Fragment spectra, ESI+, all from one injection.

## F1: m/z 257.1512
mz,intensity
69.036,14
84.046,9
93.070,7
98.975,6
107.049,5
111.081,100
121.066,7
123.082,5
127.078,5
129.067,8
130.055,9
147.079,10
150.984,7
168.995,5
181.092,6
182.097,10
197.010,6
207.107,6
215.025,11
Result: Likely formula C12H20N2O4 ([M+H]+, ion C12H21N2O4+). Likely class: Carboxylic acids and derivatives. This scan alone may not settle the call. Estimated probability 0.92. Retention 191 s.
Candidates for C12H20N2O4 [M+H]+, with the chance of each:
N(2)-[(2E)-3-methylhex-2-enoyl]-glutamine, CCCC(C)=CC(=O)NC(CCC(N)=O)C(=O)O, p=0.15
not listed, p=0.85
Fragment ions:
129.067 C5H9N2O2+ (C7H12O2 lost)
123.082 C8H11O+ (C4H10N2O3 lost)
121.066 C8H9O+ (C4H12N2O3 lost)
111.081 C7H11O+ (C5H10N2O3 lost)
107.049 C7H7O+ (C5H14N2O3 lost)
93.070 C7H9+ (C5H12N2O4 lost)

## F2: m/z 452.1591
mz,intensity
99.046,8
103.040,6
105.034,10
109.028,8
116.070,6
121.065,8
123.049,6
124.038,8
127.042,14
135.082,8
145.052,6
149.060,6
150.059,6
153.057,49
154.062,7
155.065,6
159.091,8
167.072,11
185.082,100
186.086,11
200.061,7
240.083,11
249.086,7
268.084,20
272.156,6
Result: Likely formula C21H25NO10 ([M+H]+, ion C21H26NO10+). Estimated probability 0.84. Retention 208 s.
Candidates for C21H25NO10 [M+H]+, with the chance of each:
COc1cc(OC2OC(COC(=O)c3cccnc3)C(O)C(O)C2O)cc(OC)c1OC (in silico), p=0.22
not listed, p=0.78
Fragment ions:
268.084 C12H14NO6+ (C9H12O4 lost)
185.082 C9H13O4+
167.072 C9H11O3+
149.060 C9H9O2+
135.082 C9H11O+
121.065 C8H9O+
116.070 C5H10NO2+
109.028 C6H5O2+
105.034 C7H5O+
103.040 C4H7O3+
99.046 C5H7O2+

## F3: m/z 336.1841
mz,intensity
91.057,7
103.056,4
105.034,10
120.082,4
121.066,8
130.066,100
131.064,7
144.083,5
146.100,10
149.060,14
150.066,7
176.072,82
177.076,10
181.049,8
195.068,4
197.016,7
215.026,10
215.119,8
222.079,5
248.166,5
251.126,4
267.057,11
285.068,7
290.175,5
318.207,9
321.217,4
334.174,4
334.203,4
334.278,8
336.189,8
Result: Likely formula C18H25NO5 ([M+H]+, ion C18H26NO5+). Estimated probability 0.78. Retention 229 s.
Candidates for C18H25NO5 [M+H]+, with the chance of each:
CCCCCC(=O)CC(NC(Cc1ccccc1)C(=O)O)C(=O)O (in silico), p=0.13
not listed, p=0.87
Fragment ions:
290.175 C17H24NO3+ (CH2O2 lost)
251.126 C14H19O4+ (C4H7NO lost)
248.166 C15H22NO2+ (C3H4O3 lost)
181.049 C9H9O4+ (C9H17NO lost)
176.072 C10H10NO2+ (C8H16O3 lost)
149.060 C9H9O2+ (C9H17NO3 lost)
130.066 C9H8N+
121.066 C8H9O+
120.082 C8H10N+
105.034 C7H5O+
103.056 C8H7+

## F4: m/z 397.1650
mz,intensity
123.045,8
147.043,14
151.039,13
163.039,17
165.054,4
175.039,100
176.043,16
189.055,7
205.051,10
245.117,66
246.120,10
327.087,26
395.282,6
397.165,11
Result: Tentative composition C23H25O6+. Estimated probability 0.68. Retention 287 s.
Fragment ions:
397.165 C23H25O6+ (precursor)
327.087 C18H15O6+ (C5H10 lost)
245.117 C15H17O3+ (C8H8O3 lost)
205.051 C11H9O4+ (C12H16O2 lost)
189.055 C11H9O3+
175.039 C10H7O3+
165.054 C9H9O3+
163.039 C9H7O3+
151.039 C8H7O3+
147.043 C9H7O2+
123.045 C7H7O2+

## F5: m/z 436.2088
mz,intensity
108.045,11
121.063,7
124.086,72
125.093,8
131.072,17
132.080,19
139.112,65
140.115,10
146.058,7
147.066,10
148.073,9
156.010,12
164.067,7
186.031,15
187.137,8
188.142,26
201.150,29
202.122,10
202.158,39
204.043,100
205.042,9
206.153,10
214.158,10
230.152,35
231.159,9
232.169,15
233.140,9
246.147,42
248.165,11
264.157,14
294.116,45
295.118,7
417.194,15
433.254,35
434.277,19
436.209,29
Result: Formula candidates: C21H30N3O7+ 0.11. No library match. Retention 306 s.

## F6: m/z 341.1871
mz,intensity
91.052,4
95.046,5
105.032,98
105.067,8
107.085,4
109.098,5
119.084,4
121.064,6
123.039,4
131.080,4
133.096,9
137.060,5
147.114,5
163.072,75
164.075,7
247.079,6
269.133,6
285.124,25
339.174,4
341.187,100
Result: Mass differences fit C4H8 to 285.124. Low-mass fragments fit 133.096 C5H13N2O2+. No confident formula. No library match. Retention 355 s.

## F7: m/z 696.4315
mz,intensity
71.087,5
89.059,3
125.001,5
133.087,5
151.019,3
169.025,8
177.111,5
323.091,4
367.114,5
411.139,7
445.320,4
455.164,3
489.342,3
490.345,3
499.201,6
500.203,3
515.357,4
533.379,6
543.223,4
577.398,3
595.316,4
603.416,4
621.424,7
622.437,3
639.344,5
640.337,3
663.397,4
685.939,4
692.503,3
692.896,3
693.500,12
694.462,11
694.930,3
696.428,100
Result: Low-mass fragments fit 89.059 C4H9O2+, 71.087 C5H11+. Often a marker: 89.059 (polyethylene glycol unit); isomers are possible. No confident formula. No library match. Retention 502 s.

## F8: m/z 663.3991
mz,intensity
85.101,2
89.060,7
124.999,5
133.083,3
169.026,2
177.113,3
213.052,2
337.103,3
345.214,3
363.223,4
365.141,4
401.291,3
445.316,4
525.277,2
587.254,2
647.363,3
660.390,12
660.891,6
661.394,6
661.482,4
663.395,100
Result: Low-mass fragments fit 89.060 C4H9O2+, 85.101 C6H13+. Often a marker: 89.060 (polyethylene glycol unit); isomers are possible. No confident formula. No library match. Retention 502 s.

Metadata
Source: Homo sapiens
Instrument: maXis
Preparation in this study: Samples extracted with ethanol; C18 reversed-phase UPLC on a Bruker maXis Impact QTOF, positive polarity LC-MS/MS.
Clinical group: healthy late preterm infant
Method: C18 RP-UPLC maXis Impact positive mode
Material: feces
Repository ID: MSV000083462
